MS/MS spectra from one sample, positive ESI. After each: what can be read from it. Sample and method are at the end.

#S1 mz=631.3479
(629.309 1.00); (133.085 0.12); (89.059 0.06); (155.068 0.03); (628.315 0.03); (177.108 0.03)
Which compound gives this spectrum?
Tentative composition C28H55O15+. This scan alone may not settle the call. Much of the strong signal is not assigned to this ion. Retention time: 234 s.

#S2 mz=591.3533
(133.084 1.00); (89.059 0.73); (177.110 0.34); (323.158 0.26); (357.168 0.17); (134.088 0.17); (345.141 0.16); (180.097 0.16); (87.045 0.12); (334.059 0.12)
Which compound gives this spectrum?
Tentative composition C26H55O14+. Another ion of the same compound would help confirm this. Retention time: 236 s.

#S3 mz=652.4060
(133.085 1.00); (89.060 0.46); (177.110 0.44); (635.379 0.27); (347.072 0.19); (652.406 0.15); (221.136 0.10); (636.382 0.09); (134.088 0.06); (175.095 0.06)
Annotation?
Mass differences fit NH3 to 635.379. Tentative composition C28H62NO15+. This scan alone may not settle the call. Retention time: 238 s.
Structure candidates for C28H58O15 [M+NH4]+, most likely first: HO-PEG14-OH, OCCOCCOCCOCCOCCOCCOCCOCCOCCOCCOCCOCCOCCOCCO (47%); none of these (53%)

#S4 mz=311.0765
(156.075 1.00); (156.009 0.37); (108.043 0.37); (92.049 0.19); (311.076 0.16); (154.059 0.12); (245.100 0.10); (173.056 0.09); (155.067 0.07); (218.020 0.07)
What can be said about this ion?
Main product ions: 173.056 C6H9N2O4+, 92.049 C6H6N+. Likely Sulfadimethoxine, COc1cc(NS(=O)(=O)c2ccc(N)cc2)nc(OC)n1 (C12H14N4O4S, [M+H]+). Much of the strong signal is not assigned to this ion. Retention time: 264 s.

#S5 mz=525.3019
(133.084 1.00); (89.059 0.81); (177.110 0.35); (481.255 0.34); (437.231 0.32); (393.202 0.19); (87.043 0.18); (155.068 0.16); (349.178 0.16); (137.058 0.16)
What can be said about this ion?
Tentative composition C29H41N4O5+. This scan alone may not settle the call. Retention time: 274 s.

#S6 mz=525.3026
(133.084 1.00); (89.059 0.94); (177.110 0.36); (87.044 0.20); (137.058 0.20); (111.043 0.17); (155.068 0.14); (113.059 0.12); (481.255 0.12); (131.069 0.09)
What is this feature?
Tentative composition C29H41N4O5+. This scan alone may not settle the call. Retention time: 277 s.

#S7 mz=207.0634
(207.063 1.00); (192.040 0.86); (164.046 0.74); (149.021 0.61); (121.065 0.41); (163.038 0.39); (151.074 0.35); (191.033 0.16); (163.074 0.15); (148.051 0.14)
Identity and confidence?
Mass differences fit CO2 to 163.074, C3H2O3 to 121.065. Assigned ions: 163.038 C9H7O3+, 151.074 C9H11O2+, 121.065 C8H9O+. Likely Citropten, COc1cc(OC)c2ccc(=O)oc2c1 (C11H10O4, [M+H]+). Likely class: Coumarins and derivatives. Retention time: 306 s.
Structure candidates for C11H10O4 [M+H]+, most likely first: Citropten, COc1cc(OC)c2ccc(=O)oc2c1 (82%); none of these (18%)

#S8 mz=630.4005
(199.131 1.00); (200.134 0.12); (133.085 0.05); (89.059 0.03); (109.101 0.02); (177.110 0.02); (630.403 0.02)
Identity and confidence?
Tentative composition C29H60NO13+. Retention time: 311 s.

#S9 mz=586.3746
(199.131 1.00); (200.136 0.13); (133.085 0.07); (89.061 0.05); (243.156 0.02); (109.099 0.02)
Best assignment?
Fragments: 199.131 C11H19O3+, 89.061 C4H9O2+. Likely formula C27H52O12 ([M+NH4]+, ion C27H56NO12+). Retention time: 312 s.

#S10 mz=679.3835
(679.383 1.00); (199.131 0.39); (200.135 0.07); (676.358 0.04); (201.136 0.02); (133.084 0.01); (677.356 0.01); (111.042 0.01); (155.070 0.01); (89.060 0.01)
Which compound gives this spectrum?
Likely formula C31H60O14 ([M+Na]+, ion C31H60NaO14+). Another ion of the same compound would help confirm this. Retention time: 313 s.

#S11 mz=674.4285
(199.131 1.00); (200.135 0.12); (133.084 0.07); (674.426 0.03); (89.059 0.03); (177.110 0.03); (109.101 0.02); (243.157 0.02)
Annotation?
Likely formula C31H60O14 ([M+NH4]+, ion C31H64NO14+). Retention time: 314 s.

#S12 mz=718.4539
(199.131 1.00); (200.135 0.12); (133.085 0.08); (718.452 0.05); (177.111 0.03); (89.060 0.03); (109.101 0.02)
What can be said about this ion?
Likely formula C33H64O15 ([M+NH4]+, ion C33H68NO15+). Retention time: 316 s.

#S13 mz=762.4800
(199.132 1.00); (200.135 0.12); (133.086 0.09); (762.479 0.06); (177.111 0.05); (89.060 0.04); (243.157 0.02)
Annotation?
Peaks explained: 199.132 C11H19O3+, 89.060 C4H9O2+. Tentative composition C35H72NO16+. Retention time: 320 s.

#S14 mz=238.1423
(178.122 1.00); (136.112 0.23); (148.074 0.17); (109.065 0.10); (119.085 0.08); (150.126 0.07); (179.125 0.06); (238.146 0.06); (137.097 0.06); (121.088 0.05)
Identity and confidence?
Mass differences fit C2H4O2 to 178.122. Tentative composition C13H20NO3+. This scan alone may not settle the call. Retention time: 326 s.

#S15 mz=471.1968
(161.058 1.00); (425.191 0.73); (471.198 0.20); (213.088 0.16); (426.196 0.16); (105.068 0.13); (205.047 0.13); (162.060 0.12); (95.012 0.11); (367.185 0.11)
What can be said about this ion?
Mass differences fit CH2O2 to 425.191. Fragment formulas: 161.058 C10H9O2+, 105.068 C8H9+, 95.012 C5H3O2+. Likely Limonin, CC1(C)OC2CC(=O)OCC23C1CC(=O)C1(C)C3CCC2(C)C(c3ccoc3)OC(=O)C3OC321 or a close isomer (C26H30O8, [M+H]+). Retention time: 331 s.

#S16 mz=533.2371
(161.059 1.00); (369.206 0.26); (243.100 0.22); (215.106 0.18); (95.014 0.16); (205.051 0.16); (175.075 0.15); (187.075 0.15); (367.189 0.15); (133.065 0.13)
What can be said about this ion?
Assigned ions: 369.206 C23H29O4+, 243.100 C15H15O3+, 215.106 C14H15O2+, 161.059 C10H9O2+. [M+H]+ of C28H36O10; a weak lead is Nomilinic acid, CC(=O)OC(CC(=O)O)C1(C)C(C(C)(C)O)CC(=O)C2(C)C1CCC1(C)C(c3ccoc3)OC(=O)C3OC312 or something close to it. Retention time: 335 s.
Structure candidates for C28H36O10 [M+H]+, most likely first: Nomilinic acid, CC(=O)OC(CC(=O)O)C1(C)C(C(C)(C)O)CC(=O)C2(C)C1CCC1(C)C(c3ccoc3)OC(=O)C3OC312 (29%); CC(=O)OC(C)(C)C1C(=O)CC2(C)C(CCC3(C)C(c4ccoc4)OC(=O)C4OC432)C1(C)C(O)CC(=O)O (6%); CC(=O)OC1CC2C(C)(C)OC(=O)CC(O)C2(C)C2C(O)CC3(C)C(c4ccoc4)OC(=O)C4OC43C12C (5%); none of these (60%)

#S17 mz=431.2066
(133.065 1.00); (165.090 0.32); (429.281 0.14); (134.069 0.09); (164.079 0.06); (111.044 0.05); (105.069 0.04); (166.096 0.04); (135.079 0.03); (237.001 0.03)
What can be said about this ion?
Likely formula C24H30O7 ([M+H]+, ion C24H31O7+). Likely class: Benzene and substituted derivatives. This scan alone may not settle the call. Retention time: 363 s.

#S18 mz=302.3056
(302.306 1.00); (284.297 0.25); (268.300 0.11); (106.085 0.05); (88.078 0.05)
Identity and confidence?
Mass differences fit H2O to 284.297. Peaks explained: 284.297 C18H38NO+, 106.085 C4H12NO2+. Likely formula C18H39NO2 ([M+H]+, ion C18H40NO2+). Retention time: 387 s.
Structure candidates for C18H39NO2 [M+H]+, most likely first: 2,2'-(Tetradecylimino)diethanol, CCCCCCCCCCCCCCN(CCO)CCO (35%); none of these (65%)

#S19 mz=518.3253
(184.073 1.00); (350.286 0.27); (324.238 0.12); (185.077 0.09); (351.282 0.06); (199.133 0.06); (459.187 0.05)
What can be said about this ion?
Fragment formulas: 199.133 C11H19O3+, 184.073 C5H15NO4P+. Tentative composition C26H49NO7P+. Retention time: 387 s.

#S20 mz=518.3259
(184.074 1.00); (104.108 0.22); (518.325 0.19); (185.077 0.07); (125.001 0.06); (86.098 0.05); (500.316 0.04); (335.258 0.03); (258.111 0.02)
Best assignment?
Main product ions: 500.316 C26H47NO6P+, 125.001 C2H6O4P+, 104.108 C5H14NO+, 86.098 C5H12N+. Likely formula C26H48NO7P ([M+H]+, ion C26H49NO7P+). Likely class: Glycerophospholipids. Retention time: 391 s.

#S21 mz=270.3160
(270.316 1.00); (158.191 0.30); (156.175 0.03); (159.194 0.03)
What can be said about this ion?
Likely Dimethyldioctylammonium, CCCCCCCC[N+](C)(C)CCCCCCCC (C18H40N, [M]+). Likely class: Organonitrogen compounds. Retention time: 398 s.
Structure candidates for C18H40N [M]+, most likely first: Dimethyldioctylammonium, CCCCCCCC[N+](C)(C)CCCCCCCC (83%); none of these (17%)

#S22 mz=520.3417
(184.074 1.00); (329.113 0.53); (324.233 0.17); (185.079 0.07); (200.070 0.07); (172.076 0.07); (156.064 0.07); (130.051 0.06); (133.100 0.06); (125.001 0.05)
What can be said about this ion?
Assigned ions: 324.233 C15H35NO4P+, 172.076 C11H10NO+, 156.064 C7H10NO3+, 130.051 C5H8NO3+. Likely the lipid LPC 18:2 (C26H50NO7P, [M+H]+). Retention time: 405 s.

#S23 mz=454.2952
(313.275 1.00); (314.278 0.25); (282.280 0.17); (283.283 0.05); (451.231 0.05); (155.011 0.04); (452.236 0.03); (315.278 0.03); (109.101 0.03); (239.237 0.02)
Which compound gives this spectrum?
Mass differences fit C2H8NO4P to 313.275. Fragments: 313.275 C19H37O3+, 282.280 C18H36NO+. Likely the lipid LPE 16:0 (C21H44NO7P, [M+H]+). Retention time: 419 s.

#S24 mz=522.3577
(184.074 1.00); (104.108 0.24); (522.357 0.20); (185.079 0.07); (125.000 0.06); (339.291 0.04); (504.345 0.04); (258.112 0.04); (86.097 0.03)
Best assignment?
Tentative composition C26H53NO7P+. This scan alone may not settle the call. Retention time: 432 s.

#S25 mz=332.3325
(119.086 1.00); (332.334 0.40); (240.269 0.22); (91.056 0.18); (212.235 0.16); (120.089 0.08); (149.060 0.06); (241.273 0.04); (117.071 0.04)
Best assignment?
Fragments: 240.269 C16H34N+, 119.086 C9H11+, 91.056 C7H7+. Tentative composition C23H42N+. Retention time: 444 s.

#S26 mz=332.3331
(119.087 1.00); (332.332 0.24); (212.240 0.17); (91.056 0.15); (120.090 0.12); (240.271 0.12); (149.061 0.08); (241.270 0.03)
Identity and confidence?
Fragments: 240.271 C16H34N+, 212.240 C14H30N+, 119.087 C9H11+, 91.056 C7H7+. Tentative composition C23H42N+. Retention time: 445 s.

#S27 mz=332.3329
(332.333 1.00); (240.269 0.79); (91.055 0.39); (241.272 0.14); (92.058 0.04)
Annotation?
Likely formula C23H42N ([M]+, ion C23H42N+). This scan alone may not settle the call. Retention time: 449 s.
Structure candidates for C23H42N [M]+, most likely first: dodecyl-[(4-ethylphenyl)methyl]-dimethylazanium, CCCCCCCCCCCC[N+](C)(C)Cc1ccc(CC)cc1 (47%); none of these (53%)

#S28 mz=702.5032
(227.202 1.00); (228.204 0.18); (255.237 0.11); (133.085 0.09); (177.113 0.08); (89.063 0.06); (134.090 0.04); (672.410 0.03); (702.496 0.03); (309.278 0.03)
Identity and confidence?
Likely CCCCCCCCCCCC(=O)OCCOCCOCCOCCOCCOCCOCCOCCOCCOCCOCCO or a close isomer (C34H68O13, [M+NH4]+). Retention time: 449 s.
Structure candidates for C34H68O13 [M+NH4]+, most likely first: CCCCCCCCCCCC(=O)OCCOCCOCCOCCOCCOCCOCCOCCOCCOCCOCCO (73%); none of these (27%)

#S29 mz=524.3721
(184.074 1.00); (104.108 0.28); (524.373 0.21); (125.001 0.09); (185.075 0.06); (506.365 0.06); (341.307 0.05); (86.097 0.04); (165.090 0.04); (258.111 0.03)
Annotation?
Tentative composition C26H55NO7P+. This scan alone may not settle the call. Retention time: 460 s.

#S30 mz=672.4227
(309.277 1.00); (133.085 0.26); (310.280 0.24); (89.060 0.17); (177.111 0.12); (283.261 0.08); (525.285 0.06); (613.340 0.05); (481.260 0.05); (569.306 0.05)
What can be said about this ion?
Likely the lipid PC 25:1;O (C33H64NO9P, [M+Na]+). This scan alone may not settle the call. Retention time: 482 s.

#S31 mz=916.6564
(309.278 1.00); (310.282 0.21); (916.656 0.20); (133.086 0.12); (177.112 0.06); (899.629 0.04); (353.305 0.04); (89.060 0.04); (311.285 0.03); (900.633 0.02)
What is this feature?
Main product ions: 899.629 C46H91O16+, 309.278 C20H37O2+. [M+NH4]+ of C46H90O16; a weak lead is CCCCCCCCC=CCCCCCCCC(=O)OCCOCCOCCOCCOCCOCCOCCOCCOCCOCCOCCOCCOCCOCCO or something close to it. Retention time: 531 s.

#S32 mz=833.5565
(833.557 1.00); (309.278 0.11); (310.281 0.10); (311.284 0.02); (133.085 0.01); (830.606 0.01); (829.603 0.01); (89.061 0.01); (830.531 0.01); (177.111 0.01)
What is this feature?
Ion formula C42H82NaO14+; adduct and structure open. Another ion of the same compound would help confirm this. Retention time: 534 s.

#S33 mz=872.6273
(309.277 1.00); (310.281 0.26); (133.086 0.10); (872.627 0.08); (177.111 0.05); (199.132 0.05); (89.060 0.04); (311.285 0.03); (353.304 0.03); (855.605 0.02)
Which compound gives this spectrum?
Peaks explained: 309.277 C20H37O2+, 199.132 C11H19O3+. Tentative composition C44H90NO15+. Retention time: 534 s.
Structure candidates for C44H86O15 [M+NH4]+, most likely first: CCCCCCCCC=CCCCCCCCC(=O)OCCOCCOCCOCCOCCOCCOCCOCCOCCOCCOCCOCCOCCO (in silico) (22%); none of these (78%)

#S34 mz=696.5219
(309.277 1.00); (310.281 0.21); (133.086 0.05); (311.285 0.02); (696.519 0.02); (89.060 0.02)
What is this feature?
[M+NH4]+ of C36H70O11; a weak lead is CCCCCCCCC=CCCCCCCCC(=O)OCCOCCOCCOCCOCCOCCOCCOCCOCCO or something close to it. Retention time: 539 s.
Structure candidates for C36H70O11 [M+NH4]+, most likely first: CCCCCCCCC=CCCCCCCCC(=O)OCCOCCOCCOCCOCCOCCOCCOCCOCCO (56%); none of these (44%)

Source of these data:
Source given for the study: food metagenome
Mass spectrometer: maXis
Run details: extract: ethanol-water (9:1); setting: liquid; method: C18 reverse phase UHPLC, ESI positive, Bruker maXis impact HD; material: beverage; food category: beverage_nonalcoholic
Study: GFOP - Food - Beverage - Data set 1
